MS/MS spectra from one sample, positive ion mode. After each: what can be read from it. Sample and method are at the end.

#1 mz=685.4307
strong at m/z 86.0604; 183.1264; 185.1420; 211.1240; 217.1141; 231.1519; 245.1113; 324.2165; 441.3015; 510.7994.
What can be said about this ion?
By mass alone: 86.0604 C4H8NO+. No formula scored well. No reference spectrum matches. It comes off at 3.5 min.

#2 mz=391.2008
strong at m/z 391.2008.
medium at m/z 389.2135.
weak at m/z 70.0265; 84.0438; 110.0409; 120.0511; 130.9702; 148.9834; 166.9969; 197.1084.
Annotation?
By mass alone: 84.0438 C4H6NO+. Commonly read as 84.0438 (glutamate or glutamine fragment), though other structures fit. No formula scored well. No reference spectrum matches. It comes off at 4.3 min.

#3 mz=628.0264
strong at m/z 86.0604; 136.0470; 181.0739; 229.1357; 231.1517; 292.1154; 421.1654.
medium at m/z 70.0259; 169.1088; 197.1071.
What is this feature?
By mass alone: 169.1088 C7H13N4O+, 86.0604 C4H8NO+. No formula scored well. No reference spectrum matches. It comes off at 3.6 min.

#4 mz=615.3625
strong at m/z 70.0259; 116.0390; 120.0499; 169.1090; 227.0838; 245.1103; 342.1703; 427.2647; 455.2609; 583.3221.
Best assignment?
No formula scored well. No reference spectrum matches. It comes off at 3.7 min.

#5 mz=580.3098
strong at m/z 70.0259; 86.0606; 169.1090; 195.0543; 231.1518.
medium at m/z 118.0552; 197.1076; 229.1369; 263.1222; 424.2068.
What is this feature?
By mass alone: 86.0606 C4H8NO+. No formula scored well. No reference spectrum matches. It comes off at 3.8 min.

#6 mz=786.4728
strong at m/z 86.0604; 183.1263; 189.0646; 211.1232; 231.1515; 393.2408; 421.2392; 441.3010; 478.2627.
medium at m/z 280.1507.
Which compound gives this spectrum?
By mass alone: 86.0604 C4H8NO+. No formula scored well. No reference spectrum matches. It comes off at 3.8 min.

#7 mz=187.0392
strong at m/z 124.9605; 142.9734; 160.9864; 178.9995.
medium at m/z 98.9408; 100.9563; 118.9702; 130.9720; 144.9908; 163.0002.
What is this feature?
Reads as inorganic or metal-containing ion. It comes off at 4.1 min.

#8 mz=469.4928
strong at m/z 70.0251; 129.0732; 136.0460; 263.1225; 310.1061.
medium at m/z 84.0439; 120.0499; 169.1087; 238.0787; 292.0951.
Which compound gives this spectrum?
By mass alone: 169.1087 C7H13N4O+, 84.0439 C4H6NO+. Commonly read as 84.0439 (glutamate or glutamine fragment), though other structures fit. No formula scored well. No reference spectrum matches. It comes off at 4.3 min.

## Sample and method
Organism: Staphylococcus sp.
MS platform: impact HD
Extract: SPE HLB, 100% MeOH elution
Setting: human skin isolate
Material: culture extract of skin isolate
Medium: TSB
Data set: Human Skin Microbiome Isolates
Keywords: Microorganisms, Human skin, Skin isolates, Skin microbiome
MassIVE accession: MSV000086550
